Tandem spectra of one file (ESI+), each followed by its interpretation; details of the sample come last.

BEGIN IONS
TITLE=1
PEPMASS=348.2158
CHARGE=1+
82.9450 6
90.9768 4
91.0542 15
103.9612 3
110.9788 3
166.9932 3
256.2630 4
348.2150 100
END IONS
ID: Best ion formula, uncertain: C20H30NO4+. A better scan would help confirm this. Retention time: 9.5 min.

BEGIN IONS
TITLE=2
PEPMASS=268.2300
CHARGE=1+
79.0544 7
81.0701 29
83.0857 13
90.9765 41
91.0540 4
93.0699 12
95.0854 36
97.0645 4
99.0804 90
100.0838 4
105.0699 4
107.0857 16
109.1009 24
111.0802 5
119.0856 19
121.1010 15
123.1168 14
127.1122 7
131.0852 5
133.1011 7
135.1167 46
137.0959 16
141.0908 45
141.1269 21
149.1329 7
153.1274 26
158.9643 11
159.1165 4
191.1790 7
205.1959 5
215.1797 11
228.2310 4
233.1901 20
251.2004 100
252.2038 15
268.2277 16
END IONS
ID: No confident formula. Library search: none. Retention time: 9.5 min.

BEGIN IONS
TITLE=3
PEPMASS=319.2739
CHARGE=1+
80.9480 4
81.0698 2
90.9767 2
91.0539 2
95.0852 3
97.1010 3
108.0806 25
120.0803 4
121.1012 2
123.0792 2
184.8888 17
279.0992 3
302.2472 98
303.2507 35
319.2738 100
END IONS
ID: Likely formula C20H34N2O ([M+H]+, ion C20H35N2O+). Confidence 0.72. Retention time: 9.7 min.
Peak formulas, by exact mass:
108.0806 = C7H10N+
302.2472 = C20H32NO+ loss of NH3
319.2738 = precursor

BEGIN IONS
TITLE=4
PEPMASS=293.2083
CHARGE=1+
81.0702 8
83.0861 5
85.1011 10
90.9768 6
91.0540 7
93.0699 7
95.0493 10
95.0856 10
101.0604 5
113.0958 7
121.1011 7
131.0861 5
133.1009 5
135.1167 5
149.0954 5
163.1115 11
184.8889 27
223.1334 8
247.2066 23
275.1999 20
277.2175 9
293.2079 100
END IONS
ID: Small ions: 101.0604 C5H9O2+, 95.0856 C7H11+, 93.0699 C7H9+, 91.0540 C7H7+, 85.1011 C6H13+, 83.0861 C6H11+, 81.0702 C6H9+. Commonly read as 91.0540 (benzyl or tropylium), though other structures fit. No confident formula. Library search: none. Retention time: 9.7 min.

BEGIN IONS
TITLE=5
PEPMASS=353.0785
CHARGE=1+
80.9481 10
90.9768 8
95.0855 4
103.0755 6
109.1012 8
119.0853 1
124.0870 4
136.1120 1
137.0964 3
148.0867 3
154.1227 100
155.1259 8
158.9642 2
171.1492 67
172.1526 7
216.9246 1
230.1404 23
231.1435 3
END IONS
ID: Small ions: 109.1012 C8H13+, 103.0755 C5H11O2+. No confident formula. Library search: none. Retention time: 9.9 min.

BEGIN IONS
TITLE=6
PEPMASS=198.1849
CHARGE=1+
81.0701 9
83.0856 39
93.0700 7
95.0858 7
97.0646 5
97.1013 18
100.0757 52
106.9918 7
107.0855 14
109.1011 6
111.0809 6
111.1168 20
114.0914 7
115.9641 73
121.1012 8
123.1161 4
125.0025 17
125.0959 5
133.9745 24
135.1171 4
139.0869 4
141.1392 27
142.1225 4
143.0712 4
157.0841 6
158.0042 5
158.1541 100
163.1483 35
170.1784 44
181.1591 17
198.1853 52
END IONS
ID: Likely formula C12H23NO ([M+H]+, ion C12H24NO+). Confidence 0.81. Retention time: 9.9 min.
Peak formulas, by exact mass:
81.0701 = C6H9+
83.0856 = C6H11+
93.0700 = C7H9+
95.0858 = C7H11+
97.0646 = C6H9O+
97.1013 = C7H13+
100.0757 = C5H10NO+ loss of C7H14
107.0855 = C8H11+ loss of C4H13NO
109.1011 = C8H13+ loss of C4H11NO
111.0809 = C7H11O+ loss of C5H13N
111.1168 = C8H15+ loss of C4H9NO
114.0914 = C6H12NO+ loss of C6H12
121.1012 = C9H13+ loss of C3H11NO
125.0959 = C8H13O+ loss of C4H11N
135.1171 = C10H15+ loss of C2H9NO
142.1225 = C8H16NO+ loss of C4H8
158.1541 = C9H20NO+ loss of C3H4
163.1483 = C12H19+ loss of H2O + NH3
181.1591 = C12H21O+ loss of NH3
198.1853 = precursor

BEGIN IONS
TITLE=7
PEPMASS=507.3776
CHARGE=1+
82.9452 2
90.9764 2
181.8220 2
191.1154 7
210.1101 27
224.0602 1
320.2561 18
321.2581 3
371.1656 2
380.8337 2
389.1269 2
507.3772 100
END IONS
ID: Best ion formula, uncertain: C27H52N2NaO5+. Confidence 0.58. Retention time: 10.0 min.
Peak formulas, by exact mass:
191.1154 = C9H16N2NaO+
210.1101 = C9H17NNaO3+
320.2561 = C18H35NNaO2+
507.3772 = precursor

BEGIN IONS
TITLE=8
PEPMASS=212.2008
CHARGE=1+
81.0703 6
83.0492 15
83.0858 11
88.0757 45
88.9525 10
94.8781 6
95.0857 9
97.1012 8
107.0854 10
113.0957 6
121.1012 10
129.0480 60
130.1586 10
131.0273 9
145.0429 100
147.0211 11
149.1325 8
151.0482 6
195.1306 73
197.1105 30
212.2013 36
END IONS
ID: Best ion formula, uncertain: C13H26NO+. Much of the strong signal is not assigned to this ion. Retention time: 10.0 min.

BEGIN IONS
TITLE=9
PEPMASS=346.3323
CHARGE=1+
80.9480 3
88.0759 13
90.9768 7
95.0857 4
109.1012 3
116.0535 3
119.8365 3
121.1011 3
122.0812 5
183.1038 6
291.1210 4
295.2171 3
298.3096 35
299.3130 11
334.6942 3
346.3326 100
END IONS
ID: Small ions: 122.0812 C4H12NO3+, 121.1011 C9H13+, 109.1012 C8H13+, 95.0857 C7H11+, 88.0759 C4H10NO+. No confident formula. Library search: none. Retention time: 10.1 min.

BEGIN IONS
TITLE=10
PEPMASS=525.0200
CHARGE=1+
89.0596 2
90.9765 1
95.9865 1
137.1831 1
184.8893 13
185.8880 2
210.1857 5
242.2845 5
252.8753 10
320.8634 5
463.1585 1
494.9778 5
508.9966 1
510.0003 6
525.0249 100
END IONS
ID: Likely inorganic or metal-containing ion. Confidence 0.80. Retention time: 10.1 min.

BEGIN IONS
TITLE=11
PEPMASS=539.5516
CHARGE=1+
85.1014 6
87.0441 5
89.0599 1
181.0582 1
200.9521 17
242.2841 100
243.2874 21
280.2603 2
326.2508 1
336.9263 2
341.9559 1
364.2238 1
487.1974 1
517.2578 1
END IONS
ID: Tentative formulas, best first: C34H71N2O2+, score 0.51. Top candidate: [M+H]+ of C34H70N2O2. Assuming C34H71N2O2+: assigned ions: 242.2841 C16H36N+, 87.0441 C4H7O2+, 85.1014 C6H13+. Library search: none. Retention time: 10.1 min.

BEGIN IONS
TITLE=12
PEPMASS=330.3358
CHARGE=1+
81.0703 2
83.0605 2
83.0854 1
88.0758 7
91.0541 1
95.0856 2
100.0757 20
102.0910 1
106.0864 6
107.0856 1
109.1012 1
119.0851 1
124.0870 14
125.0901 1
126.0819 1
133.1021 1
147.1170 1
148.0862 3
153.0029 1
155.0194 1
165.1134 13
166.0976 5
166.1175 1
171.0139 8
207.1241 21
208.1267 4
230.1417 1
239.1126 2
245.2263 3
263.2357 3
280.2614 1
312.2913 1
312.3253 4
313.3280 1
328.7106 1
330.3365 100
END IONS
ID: Best ion formula, uncertain: C20H44NO2+. The call may need more than this one scan. Retention time: 10.1 min.

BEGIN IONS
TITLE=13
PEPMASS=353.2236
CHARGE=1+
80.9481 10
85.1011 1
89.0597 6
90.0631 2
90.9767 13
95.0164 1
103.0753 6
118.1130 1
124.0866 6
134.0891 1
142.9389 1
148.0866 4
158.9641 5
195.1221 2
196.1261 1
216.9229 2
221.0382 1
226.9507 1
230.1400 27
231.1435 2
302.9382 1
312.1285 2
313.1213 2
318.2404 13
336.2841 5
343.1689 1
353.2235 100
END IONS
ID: Small ions: 148.0866 C8H10N3+, 124.0866 C6H10N3+, 103.0753 C5H11O2+, 89.0597 C4H9O2+, 85.1011 C6H13+. Commonly read as 89.0597 (polyethylene glycol unit), though other structures fit. No confident formula. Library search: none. Retention time: 10.2 min.

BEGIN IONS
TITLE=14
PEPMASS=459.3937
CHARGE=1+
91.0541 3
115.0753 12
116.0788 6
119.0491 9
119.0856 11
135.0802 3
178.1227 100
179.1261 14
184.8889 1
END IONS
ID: Tentative formulas, best first: C29H51N2O2+, score 0.81. Top candidate: [M+H]+ of C29H50N2O2. Assuming C29H51N2O2+: assigned ions: 178.1227 C11H16NO+, 119.0856 C9H11+, 119.0491 C8H7O+, 115.0753 C6H11O2+. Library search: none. Retention time: 10.2 min.

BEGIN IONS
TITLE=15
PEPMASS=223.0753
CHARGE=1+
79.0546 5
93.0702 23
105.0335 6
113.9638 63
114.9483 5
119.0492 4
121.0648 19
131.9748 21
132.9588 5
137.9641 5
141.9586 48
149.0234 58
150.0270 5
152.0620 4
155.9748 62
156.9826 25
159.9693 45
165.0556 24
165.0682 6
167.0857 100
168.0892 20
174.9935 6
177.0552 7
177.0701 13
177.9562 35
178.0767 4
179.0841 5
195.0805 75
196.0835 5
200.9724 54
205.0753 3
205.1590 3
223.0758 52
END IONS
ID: Likely formula C15H10O2 ([M+H]+, ion C15H11O2+). Much of the strong signal is not assigned to this ion. Retention time: 10.2 min.

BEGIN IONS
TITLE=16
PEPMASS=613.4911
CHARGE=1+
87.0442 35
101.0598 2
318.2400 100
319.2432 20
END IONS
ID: Tentatively the lipid FA 18:2;O amide (C18H33NO2, [2M+Na]+). This ion alone may not settle the call. Confidence 0.51. Retention time: 10.3 min.
Peak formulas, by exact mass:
87.0442 = C4H7O2+
318.2400 = C18H33NNaO2+

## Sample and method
Mass spectrometer: Q Exactive
Study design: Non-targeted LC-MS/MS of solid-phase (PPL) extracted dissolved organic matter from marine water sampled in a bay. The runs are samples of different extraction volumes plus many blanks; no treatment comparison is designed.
Run type: blank
Method: positive mode
Data set: Marine DOM Hawaii K-Bay Survey
Keywords: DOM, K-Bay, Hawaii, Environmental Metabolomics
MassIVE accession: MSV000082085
